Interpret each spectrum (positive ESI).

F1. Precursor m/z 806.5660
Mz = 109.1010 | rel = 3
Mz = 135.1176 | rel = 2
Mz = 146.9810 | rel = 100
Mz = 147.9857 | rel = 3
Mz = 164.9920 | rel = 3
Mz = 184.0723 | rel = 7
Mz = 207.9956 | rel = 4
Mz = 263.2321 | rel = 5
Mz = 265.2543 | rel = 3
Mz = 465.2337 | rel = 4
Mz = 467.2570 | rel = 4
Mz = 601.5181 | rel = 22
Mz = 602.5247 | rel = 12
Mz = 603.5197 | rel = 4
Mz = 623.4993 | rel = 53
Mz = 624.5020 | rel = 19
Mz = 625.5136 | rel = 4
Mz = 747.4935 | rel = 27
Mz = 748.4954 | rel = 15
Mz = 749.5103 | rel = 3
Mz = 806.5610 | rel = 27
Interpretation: Tentative composition C44H82NNaO8P+. Confidence 0.74. Retention 589 s.
Peak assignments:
  m/z 146.9810 C2H5NaO4P+
  m/z 747.4935 C41H73NaO8P+
  m/z 806.5610 C44H82NNaO8P+ precursor

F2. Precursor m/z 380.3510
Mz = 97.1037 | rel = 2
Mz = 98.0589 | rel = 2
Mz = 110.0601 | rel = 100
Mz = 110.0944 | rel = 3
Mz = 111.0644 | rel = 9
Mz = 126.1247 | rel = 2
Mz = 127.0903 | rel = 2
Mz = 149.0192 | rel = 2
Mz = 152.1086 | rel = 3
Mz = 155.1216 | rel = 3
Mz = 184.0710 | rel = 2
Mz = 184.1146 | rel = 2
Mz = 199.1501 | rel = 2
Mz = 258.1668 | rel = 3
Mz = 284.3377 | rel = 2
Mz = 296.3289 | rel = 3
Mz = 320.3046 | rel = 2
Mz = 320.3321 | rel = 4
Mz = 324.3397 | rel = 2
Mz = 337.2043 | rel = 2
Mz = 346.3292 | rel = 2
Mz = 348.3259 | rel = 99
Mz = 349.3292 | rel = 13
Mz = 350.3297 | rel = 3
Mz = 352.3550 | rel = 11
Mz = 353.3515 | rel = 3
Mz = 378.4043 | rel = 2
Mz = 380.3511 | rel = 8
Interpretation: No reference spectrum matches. Candidate ion formulas, none certain: C24H46NO2+ (score 0.46, explains 40%). Precursor loses CH4O to 348.3259. Retention 521 s.

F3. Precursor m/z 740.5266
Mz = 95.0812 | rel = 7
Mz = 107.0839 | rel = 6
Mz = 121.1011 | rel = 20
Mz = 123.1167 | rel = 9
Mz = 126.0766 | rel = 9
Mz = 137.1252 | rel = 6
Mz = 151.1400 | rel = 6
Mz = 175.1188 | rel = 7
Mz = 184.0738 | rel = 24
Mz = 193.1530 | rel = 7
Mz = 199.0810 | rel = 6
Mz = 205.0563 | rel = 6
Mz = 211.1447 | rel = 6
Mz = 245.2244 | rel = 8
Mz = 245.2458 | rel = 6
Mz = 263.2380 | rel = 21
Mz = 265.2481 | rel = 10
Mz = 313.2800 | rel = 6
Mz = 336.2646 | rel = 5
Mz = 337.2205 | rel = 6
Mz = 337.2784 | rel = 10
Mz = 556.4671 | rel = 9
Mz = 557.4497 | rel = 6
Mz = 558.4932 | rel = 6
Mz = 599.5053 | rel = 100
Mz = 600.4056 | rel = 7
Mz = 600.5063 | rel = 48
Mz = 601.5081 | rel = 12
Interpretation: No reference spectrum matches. Formula: undetermined. By mass alone: 123.1167 C9H15+, 121.1011 C9H13+. Retention 405 s.

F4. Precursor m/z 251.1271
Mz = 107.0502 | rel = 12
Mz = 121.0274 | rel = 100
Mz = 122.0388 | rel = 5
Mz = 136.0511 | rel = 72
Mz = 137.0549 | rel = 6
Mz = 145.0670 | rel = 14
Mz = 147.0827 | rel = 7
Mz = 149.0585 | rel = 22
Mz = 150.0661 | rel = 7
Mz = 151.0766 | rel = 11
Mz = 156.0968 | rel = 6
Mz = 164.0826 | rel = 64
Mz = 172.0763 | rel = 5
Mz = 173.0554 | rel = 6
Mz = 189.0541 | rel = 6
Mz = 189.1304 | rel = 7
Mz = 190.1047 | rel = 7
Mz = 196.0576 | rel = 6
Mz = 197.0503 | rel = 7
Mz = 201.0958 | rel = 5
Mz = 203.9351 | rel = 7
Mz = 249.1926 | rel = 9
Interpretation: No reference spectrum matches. Formula: undetermined. By mass alone: 107.0502 C7H7O+. Retention 350 s.

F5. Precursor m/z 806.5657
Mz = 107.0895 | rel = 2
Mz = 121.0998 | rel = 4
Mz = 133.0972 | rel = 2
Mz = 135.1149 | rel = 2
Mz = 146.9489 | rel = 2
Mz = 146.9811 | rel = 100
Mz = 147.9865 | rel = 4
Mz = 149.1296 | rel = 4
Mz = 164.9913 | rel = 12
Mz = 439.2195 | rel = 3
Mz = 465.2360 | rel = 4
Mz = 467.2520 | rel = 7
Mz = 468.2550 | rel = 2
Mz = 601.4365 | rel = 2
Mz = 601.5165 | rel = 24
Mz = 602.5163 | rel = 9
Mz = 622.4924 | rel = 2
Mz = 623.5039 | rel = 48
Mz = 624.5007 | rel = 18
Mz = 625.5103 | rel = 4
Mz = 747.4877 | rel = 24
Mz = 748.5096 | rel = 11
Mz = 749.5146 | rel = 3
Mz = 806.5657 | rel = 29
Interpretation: Tentative composition C44H82NNaO8P+. Likely class: Glycerophospholipids. Confidence 0.74. Retention 688 s.
Peak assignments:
  m/z 146.9811 C2H5NaO4P+
  m/z 465.2360 C23H39NaO6P+
  m/z 601.5165 C37H70NaO4+
  m/z 806.5657 C44H82NNaO8P+ precursor

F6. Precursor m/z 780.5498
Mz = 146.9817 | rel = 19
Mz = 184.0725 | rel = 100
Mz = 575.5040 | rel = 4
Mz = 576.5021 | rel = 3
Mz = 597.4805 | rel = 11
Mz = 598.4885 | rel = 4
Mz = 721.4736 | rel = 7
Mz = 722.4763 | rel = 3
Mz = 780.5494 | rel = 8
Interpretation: Tentative composition C42H80NNaO8P+. Confidence 0.62. Retention 598 s.
Peak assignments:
  m/z 146.9817 C2H5NaO4P+
  m/z 184.0725 C9H12O4+•
  m/z 780.5494 C42H80NNaO8P+ precursor

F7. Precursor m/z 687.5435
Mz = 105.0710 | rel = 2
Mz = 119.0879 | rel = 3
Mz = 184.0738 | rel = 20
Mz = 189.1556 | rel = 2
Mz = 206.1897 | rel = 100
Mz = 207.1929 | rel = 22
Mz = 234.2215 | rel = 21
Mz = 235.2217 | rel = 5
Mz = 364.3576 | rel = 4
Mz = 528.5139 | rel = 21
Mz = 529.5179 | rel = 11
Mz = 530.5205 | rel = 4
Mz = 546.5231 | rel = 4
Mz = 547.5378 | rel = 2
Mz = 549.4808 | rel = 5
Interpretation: Likely the lipid PE-Cer 36:2;O2 (C38H75N2O6P, [M+H]+). Confidence 0.82. Retention 489 s.
Peak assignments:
  m/z 184.0738 C5H15NO4P+
  m/z 206.1897 C14H24N+
  m/z 234.2215 C16H28N+
  m/z 528.5139 C36H66NO+

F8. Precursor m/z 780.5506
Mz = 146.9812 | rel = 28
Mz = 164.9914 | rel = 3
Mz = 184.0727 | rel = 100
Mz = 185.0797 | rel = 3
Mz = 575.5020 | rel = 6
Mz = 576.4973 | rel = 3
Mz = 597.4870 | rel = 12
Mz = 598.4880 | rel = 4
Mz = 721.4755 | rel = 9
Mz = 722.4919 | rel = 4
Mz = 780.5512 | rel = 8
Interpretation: Tentative composition C42H80NNaO8P+. Likely class: Glycerophospholipids. Confidence 0.62. Retention 567 s.
Peak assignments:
  m/z 146.9812 C2H5NaO4P+
  m/z 721.4755 C39H71NaO8P+
  m/z 780.5512 C42H80NNaO8P+ precursor

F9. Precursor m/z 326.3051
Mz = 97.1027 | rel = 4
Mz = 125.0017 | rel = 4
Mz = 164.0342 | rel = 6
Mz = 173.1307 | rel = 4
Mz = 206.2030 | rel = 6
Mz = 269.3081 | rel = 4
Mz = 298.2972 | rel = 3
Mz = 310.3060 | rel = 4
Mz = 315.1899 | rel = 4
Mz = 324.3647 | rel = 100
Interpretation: Composition C20H40NO2+; not identified further. Some main peaks are unassigned, so the spectrum may be mixed. Retention 434 s.

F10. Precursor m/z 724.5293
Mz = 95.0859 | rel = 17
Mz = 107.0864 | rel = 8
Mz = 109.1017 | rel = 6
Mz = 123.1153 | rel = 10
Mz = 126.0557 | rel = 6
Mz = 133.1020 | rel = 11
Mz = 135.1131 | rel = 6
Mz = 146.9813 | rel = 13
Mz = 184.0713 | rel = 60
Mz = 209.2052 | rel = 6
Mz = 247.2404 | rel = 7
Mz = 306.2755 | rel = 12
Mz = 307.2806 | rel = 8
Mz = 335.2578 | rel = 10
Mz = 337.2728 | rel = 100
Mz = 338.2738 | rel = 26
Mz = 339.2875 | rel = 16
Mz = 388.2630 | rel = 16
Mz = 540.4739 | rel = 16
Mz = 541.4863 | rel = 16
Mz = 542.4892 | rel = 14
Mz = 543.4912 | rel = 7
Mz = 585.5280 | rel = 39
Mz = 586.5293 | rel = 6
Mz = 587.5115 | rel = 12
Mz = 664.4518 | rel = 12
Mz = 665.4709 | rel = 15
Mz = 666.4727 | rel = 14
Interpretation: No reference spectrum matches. Formula: undetermined. By mass alone: 135.1131 C5H15N2O2+, 133.1020 C10H13+, 126.0557 C6H8NO2+, 109.1017 C8H13+, 107.0864 C8H11+, 95.0859 C7H11+. Retention 466 s.

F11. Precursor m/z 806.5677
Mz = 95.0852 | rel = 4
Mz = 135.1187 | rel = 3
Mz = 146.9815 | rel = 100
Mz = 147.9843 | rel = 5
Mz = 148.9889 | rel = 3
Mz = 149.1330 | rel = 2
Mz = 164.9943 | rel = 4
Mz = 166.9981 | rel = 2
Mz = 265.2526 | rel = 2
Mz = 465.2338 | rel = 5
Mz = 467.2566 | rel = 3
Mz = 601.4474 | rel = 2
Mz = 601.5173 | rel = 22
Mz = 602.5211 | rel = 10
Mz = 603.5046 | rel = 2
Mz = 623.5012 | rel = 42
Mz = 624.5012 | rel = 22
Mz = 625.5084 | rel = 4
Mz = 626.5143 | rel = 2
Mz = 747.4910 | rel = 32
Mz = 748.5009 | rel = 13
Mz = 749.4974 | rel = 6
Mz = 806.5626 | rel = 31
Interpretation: Tentative composition C44H82NNaO8P+. Likely class: Glycerophospholipids. Confidence 0.74. Retention 655 s.
Peak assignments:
  m/z 95.0852 C7H11+
  m/z 146.9815 C2H5NaO4P+
  m/z 747.4910 C41H73NaO8P+
  m/z 748.5009 C41H74NaO8P+•
  m/z 806.5626 C44H82NNaO8P+ precursor

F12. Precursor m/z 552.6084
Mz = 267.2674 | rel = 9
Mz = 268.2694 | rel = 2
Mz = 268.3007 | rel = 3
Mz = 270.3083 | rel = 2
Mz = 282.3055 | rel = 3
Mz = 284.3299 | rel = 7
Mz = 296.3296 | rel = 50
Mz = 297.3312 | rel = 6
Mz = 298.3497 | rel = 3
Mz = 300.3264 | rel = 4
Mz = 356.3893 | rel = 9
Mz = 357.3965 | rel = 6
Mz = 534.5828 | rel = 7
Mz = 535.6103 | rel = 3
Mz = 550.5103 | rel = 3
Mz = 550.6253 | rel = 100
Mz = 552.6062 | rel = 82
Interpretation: Tentative composition C37H78NO+. Retention 529 s.

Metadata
Mass spectrometer: maXis
Study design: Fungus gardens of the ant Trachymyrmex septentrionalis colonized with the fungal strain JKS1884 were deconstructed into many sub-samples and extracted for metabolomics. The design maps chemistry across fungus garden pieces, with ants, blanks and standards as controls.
Sample metadata: method: C18 reverse phase, ESI positive, maXis Q-TOF; run type: blank
Title: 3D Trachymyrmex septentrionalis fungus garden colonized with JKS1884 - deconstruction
